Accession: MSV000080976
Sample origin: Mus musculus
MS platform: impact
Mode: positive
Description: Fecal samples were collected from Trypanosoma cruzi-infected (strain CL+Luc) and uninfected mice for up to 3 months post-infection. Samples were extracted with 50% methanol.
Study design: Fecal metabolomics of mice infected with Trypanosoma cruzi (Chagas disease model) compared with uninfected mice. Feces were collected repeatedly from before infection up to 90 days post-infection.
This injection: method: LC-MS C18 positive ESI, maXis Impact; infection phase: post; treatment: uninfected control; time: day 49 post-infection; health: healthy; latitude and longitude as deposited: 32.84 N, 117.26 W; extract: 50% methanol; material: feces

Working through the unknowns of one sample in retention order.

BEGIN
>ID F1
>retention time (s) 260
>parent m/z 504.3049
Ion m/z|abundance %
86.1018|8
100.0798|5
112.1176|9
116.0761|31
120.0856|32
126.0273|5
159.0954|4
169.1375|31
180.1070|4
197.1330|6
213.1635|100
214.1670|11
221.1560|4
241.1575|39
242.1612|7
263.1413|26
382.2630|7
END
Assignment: Tentative composition C25H46NO7S+.

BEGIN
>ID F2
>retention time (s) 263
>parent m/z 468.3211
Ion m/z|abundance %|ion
86.1015|6|
110.0760|59|
156.0811|100|C11H10N+
157.0830|7|
180.1065|7|
422.3035|12|
423.3058|5|
466.2953|4|
END
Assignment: Tentatively CCC=CCC=CCC=CCC=CCC=CCCCCCC(=O)NC(Cc1ncc[nH]1)C(=O)O or a related isomer (C28H41N3O3, [M+H]+). This scan alone may not settle the call.
Structure candidates for C28H41N3O3 [M+H]+, most likely first: CCC=CCC=CCC=CCC=CCC=CCCCCCC(=O)NC(Cc1ncc[nH]1)C(=O)O (0.21); not listed (0.79)

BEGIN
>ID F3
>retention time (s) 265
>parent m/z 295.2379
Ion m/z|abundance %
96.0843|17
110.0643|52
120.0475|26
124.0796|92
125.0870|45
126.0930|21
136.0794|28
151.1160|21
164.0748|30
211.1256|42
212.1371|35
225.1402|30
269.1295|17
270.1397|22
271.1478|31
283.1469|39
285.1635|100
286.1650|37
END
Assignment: Formula: undetermined. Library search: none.

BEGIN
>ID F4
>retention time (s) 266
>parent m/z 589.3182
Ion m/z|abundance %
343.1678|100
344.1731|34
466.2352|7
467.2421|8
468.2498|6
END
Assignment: Tentative formulas, best first: C29H50O10P+ (100% of fragment height). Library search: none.

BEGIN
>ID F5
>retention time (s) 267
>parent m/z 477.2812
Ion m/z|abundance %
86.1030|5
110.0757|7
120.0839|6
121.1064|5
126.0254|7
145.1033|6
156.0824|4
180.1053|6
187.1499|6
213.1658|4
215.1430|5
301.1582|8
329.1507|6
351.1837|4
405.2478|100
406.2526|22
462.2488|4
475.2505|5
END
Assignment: Tentative formulas, best first: C26H41N2O4S+ (76% of fragment height). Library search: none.

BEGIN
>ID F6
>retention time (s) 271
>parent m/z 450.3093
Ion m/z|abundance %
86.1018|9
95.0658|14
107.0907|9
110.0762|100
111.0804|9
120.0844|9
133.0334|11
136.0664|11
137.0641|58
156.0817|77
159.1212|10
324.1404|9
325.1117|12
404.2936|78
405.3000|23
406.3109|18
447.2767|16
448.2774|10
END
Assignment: Formula: undetermined. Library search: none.

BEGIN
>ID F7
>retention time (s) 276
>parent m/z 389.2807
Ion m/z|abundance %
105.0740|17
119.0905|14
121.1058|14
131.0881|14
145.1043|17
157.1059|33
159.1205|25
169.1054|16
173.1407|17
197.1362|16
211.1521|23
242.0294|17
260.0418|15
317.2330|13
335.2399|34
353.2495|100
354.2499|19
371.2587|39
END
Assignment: Formula: undetermined. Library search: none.

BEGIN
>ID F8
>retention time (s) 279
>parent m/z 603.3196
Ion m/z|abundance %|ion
116.0748|14|
120.0853|12|
180.1056|84|
182.0848|6|
200.0956|21|
227.1057|18|C10H15N2O4+
228.0921|13|
257.1691|13|
263.1414|32|C14H19N2O3+
264.1428|7|
295.1693|10|
303.1739|46|
313.1790|100|
314.1812|20|
341.1746|30|
357.1852|12|
486.2701|9|C31H36NO4+
488.2375|7|C32H30N3O2+
END
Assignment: Likely formula C34H42N4O6 ([M+H]+, ion C34H43N4O6+). This scan alone may not settle the call.

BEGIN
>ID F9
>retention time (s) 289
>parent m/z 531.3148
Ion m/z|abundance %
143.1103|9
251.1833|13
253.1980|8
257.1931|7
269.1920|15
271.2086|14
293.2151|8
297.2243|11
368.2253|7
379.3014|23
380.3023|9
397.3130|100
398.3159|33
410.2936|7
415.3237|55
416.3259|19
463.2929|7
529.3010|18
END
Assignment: Tentative composition C27H48O8P+. This scan alone may not settle the call.

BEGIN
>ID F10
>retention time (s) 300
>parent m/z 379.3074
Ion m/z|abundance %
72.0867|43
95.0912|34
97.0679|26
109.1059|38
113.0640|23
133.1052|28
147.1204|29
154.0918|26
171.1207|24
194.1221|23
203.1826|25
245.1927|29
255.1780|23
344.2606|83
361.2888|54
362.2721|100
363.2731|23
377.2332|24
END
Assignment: Formula: undetermined. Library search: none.

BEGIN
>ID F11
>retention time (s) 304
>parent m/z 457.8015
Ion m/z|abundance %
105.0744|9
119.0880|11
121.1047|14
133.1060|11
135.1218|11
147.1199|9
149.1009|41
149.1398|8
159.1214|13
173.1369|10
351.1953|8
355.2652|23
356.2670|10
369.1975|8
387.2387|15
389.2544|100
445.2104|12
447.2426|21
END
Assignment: Formula: undetermined. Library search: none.

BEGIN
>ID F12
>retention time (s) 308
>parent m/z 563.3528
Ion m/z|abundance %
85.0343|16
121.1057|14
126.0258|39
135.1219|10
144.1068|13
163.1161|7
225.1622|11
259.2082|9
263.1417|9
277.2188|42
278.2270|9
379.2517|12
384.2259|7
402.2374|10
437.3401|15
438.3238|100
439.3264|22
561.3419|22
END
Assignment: Tentative formulas, best first: C31H51N2O5S+ (82% of fragment height). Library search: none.

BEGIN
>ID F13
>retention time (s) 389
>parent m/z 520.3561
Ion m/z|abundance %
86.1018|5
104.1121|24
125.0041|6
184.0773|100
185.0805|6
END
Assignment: Tentative formulas, best first: C29H50N3O3S+ (72% of fragment height). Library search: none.

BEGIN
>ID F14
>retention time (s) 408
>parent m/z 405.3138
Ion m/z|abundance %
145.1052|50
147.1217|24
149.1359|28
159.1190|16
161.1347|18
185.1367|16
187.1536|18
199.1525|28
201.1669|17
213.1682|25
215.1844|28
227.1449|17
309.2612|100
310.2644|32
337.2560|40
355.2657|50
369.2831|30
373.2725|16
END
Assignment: Tentative composition C27H42NaO+. This ion alone may not settle the call. Some main peaks are unassigned, so the spectrum may be mixed.

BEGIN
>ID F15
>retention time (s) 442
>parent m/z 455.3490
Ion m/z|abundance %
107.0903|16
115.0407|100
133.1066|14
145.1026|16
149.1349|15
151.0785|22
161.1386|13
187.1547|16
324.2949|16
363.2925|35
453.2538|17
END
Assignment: Formula: undetermined. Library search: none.

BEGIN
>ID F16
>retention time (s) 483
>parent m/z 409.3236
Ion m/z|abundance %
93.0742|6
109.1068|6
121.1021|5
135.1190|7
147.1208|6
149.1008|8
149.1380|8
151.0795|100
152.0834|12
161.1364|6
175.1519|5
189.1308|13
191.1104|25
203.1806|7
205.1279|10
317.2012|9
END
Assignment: Formula: undetermined. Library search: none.

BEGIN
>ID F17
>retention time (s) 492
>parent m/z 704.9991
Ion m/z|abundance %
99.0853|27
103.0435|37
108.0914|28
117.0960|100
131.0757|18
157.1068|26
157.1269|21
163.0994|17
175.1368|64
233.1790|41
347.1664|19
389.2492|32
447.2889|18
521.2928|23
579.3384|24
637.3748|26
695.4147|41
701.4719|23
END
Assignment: Formula: undetermined. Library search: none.

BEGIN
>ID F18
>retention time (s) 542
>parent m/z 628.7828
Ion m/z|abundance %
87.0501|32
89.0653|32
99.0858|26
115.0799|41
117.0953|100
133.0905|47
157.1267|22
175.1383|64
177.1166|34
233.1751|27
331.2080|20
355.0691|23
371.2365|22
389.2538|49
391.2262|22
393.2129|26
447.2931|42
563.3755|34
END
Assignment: Likely siloxane background ion. This scan alone may not settle the call.

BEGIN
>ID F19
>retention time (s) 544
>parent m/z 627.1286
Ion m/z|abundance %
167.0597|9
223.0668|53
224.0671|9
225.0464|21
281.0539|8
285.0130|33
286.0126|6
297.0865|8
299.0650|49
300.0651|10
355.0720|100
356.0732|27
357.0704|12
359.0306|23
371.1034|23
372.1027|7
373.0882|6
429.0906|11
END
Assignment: Likely siloxane background ion.

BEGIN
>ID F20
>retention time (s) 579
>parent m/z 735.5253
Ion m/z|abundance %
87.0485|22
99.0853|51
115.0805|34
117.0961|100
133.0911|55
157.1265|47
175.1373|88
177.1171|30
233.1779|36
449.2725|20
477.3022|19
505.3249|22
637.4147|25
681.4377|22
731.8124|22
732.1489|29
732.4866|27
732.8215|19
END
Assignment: Formula: undetermined. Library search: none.

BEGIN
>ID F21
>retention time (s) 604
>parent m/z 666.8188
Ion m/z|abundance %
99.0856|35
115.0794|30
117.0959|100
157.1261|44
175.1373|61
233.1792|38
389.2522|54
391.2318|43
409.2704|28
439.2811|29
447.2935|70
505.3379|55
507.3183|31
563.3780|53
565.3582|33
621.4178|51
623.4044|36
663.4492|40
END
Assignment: Likely inorganic or metal-containing ion. This scan alone may not settle the call.

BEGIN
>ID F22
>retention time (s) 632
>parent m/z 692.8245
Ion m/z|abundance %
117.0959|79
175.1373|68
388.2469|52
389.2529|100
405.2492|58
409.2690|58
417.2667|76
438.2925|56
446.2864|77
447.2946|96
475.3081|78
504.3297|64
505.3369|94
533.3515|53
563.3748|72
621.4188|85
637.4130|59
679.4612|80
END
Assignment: Likely inorganic or metal-containing ion. This scan alone may not settle the call.

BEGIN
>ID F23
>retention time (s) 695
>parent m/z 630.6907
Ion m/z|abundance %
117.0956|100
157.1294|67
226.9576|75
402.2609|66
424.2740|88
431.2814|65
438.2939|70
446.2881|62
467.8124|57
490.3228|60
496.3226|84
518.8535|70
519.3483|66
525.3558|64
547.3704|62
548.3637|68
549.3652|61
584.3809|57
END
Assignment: Likely inorganic or metal-containing ion. This scan alone may not settle the call.

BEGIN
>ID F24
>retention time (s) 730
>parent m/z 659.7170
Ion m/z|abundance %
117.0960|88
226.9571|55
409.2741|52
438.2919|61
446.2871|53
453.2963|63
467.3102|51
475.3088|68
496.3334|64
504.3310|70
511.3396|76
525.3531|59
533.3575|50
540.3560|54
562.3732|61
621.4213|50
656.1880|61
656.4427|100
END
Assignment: Likely inorganic or metal-containing ion. This scan alone may not settle the call.

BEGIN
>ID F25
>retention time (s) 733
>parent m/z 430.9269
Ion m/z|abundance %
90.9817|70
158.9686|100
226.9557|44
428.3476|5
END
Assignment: Likely inorganic or metal-containing ion.
